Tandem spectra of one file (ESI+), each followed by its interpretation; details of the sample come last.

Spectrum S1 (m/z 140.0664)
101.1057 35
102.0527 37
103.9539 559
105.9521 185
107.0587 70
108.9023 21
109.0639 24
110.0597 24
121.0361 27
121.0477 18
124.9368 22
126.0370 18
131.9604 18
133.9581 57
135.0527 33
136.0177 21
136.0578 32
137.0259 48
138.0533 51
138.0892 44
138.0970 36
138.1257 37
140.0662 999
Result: Best ion formula, uncertain: C5H11NNaO2+. This ion alone may not settle the call. tR 5.8 min. Energy setting: 9.

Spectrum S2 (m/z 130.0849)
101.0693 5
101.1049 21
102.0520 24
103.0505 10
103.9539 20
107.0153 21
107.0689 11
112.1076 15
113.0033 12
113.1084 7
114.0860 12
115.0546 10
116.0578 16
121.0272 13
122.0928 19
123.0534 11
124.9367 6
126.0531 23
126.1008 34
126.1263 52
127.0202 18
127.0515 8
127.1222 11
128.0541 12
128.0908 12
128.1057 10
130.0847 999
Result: Best ion formula, uncertain: C6H12NO2+. A better scan would help confirm this. tR 5.8 min. Energy setting: 8.

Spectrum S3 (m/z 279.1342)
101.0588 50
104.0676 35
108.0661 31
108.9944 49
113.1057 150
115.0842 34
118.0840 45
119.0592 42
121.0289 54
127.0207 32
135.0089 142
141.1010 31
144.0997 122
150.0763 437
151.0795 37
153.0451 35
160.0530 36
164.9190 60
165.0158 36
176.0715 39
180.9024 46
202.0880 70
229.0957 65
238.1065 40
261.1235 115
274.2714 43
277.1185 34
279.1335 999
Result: Losses from the precursor: H2O to 261.1235. Low-mass fragments fit 119.0592 C7H7N2+, 113.1057 C6H13N2+. tR 5.7 min. Energy setting: 20.

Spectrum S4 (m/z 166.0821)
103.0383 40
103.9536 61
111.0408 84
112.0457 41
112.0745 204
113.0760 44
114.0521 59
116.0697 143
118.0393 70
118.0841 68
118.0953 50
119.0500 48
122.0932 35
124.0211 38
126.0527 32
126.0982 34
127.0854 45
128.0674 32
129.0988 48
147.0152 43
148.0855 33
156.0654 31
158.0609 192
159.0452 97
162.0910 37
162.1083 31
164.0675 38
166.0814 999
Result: Best ion formula, uncertain: C7H13NNaO2+. A better scan would help confirm this. tR 5.7 min. Energy setting: 11.

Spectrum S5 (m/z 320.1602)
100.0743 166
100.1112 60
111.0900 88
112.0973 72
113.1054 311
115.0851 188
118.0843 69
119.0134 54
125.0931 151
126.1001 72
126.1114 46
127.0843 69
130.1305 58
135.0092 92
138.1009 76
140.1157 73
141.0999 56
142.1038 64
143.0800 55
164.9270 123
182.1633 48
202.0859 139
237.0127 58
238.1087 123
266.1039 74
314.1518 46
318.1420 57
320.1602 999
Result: Low-mass fragments fit 143.0800 C6H11N2O2+, 138.1009 C7H12N3+, 118.0843 C5H12NO2+, 115.0851 C5H11N2O+, 111.0900 C6H11N2+, 100.1112 C6H14N+. tR 5.9 min. Energy setting: 23.

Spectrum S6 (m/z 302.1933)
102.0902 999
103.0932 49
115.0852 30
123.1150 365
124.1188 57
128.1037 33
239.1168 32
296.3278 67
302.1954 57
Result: Tentative formulas, best first: C15H28NO5+, score 0.62. Assuming C15H28NO5+: assigned ions: 123.1150 C9H15+, 102.0902 C5H12NO+. tR 5.9 min. Energy setting: 22.

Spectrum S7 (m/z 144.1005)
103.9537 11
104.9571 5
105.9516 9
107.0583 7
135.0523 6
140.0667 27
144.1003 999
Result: The ion is C7H14NO2+. A better scan would help confirm this. tR 5.8 min. Energy setting: 9.

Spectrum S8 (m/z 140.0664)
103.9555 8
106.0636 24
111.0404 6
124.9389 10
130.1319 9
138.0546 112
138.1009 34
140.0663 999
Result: Best ion formula, uncertain: C5H11NNaO2+. This ion alone may not settle the call. tR 6.0 min. Energy setting: 9.

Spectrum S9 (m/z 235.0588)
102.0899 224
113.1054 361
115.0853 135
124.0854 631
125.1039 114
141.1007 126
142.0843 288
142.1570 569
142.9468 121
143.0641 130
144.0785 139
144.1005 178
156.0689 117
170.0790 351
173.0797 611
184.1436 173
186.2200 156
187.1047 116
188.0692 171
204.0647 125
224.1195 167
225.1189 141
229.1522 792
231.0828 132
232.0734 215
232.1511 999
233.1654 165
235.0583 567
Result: Low-mass fragments fit 124.0854 C6H10N3+, 115.0853 C5H11N2O+. tR 5.6 min. Energy setting: 16.

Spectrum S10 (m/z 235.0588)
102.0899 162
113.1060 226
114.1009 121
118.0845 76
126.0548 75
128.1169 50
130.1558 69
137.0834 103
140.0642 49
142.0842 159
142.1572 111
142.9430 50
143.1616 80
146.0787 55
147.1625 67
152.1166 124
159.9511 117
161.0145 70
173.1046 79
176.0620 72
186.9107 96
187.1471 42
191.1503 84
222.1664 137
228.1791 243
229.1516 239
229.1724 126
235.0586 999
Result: Losses from the precursor: H3PO4 to 137.0834. Low-mass fragments fit 126.0548 C6H8NO2+, 118.0845 C5H12NO2+, 114.1009 C5H12N3+. tR 6.0 min. Energy setting: 16.

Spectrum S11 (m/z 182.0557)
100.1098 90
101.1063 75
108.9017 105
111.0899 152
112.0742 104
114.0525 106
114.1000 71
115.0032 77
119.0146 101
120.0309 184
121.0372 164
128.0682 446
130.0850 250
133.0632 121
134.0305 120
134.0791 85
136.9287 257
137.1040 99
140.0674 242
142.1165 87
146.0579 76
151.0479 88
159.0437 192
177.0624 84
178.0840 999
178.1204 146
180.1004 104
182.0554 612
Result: Best ion formula, uncertain: C7H13KNO2+. This ion alone may not settle the call. Some main peaks are unassigned, so the spectrum may be mixed. tR 5.7 min. Energy setting: 12.1.

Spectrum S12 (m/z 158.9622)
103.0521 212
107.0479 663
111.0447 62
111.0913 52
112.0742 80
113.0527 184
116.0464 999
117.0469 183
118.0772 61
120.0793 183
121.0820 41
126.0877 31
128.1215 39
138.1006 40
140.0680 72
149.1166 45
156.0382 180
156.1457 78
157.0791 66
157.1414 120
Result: No confident match or formula. tR 6.0 min. Energy setting: 10.

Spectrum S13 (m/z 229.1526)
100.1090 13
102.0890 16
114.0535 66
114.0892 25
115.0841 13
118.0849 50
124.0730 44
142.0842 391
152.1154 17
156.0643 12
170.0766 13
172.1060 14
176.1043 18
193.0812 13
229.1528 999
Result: Ion C11H21N2O3+, likely [M+H]+ of C11H20N2O3; structure open. A better scan would help confirm this. tR 5.9 min. Energy setting: 16.
Fragment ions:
114.0535: C5H8NO2+
118.0849: C5H12NO2+
142.0842: C7H12NO2+
229.1528: C11H21N2O3+ (precursor)

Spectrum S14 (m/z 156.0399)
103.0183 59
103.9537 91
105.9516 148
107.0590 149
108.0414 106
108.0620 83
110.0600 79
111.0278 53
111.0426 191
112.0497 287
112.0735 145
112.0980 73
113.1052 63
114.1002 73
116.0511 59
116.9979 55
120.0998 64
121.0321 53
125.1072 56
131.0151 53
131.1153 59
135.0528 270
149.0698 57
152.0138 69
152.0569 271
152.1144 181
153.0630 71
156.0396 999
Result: Losses from the precursor: CO2 to 112.0497. tR 5.8 min. Energy setting: 10.

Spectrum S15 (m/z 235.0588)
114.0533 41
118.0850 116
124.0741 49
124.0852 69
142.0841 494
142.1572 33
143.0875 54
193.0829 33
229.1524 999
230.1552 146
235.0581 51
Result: Low-mass fragments fit 124.0852 C6H10N3+, 118.0850 C5H12NO2+. tR 5.7 min. Energy setting: 16.

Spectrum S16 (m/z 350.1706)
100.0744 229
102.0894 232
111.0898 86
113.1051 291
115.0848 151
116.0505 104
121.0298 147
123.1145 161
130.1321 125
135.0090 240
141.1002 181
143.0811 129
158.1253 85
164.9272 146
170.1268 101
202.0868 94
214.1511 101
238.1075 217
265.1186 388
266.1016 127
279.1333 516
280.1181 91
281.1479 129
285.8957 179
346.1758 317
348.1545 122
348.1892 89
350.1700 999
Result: Low-mass fragments fit 170.1268 C8H16N3O+, 130.1321 C6H16N3+, 115.0848 C5H11N2O+. tR 5.9 min. Energy setting: 26.

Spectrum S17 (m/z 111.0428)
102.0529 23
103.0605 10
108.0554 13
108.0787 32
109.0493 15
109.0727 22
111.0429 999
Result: Best ion formula, uncertain: C6H7O2+. May be an in-source fragment. tR 5.7 min. Energy setting: 6.

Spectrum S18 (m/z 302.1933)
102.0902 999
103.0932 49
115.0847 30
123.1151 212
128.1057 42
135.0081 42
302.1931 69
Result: Ion C15H28NO5+, likely [M+H]+ of C15H27NO5; structure open. A better scan would help confirm this. tR 5.8 min. Energy setting: 22.
Ranked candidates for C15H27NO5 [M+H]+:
CC1(C)CC(OC(=O)CCC(=O)O)CC(C)(C)N1CCO (0.39)
CCON1C(C)(C)CC(OC(=O)CCC(=O)O)CC1(C)C (0.08)
CC(O)N1C(C)(C)CC(OC(=O)CCC(=O)O)CC1(C)C (0.04)
something else (0.49)
Fragment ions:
102.0902: C5H12NO+
123.1151: C9H15+
128.1057: C7H14NO+
302.1931: C15H28NO5+ (precursor)

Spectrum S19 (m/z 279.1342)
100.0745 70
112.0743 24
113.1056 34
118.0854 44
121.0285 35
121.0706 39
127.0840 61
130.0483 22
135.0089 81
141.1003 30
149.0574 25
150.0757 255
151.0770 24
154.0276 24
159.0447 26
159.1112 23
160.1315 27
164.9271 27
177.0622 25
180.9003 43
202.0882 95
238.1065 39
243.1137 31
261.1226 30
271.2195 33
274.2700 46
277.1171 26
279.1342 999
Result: Losses from the precursor: H2O to 261.1226, 2 H2O to 243.1137. Low-mass fragments fit 130.0483 C5H8NO3+, 118.0854 C5H12NO2+, 113.1056 C6H13N2+. tR 5.8 min. Energy setting: 20.

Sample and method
Species: Homo sapiens
Acquired on: Agilent 6550 QTOF
Sample metadata: material: follicular fluid; method: HILIC positive mode; fertility status: Control; sample source: Follicular fluid
Data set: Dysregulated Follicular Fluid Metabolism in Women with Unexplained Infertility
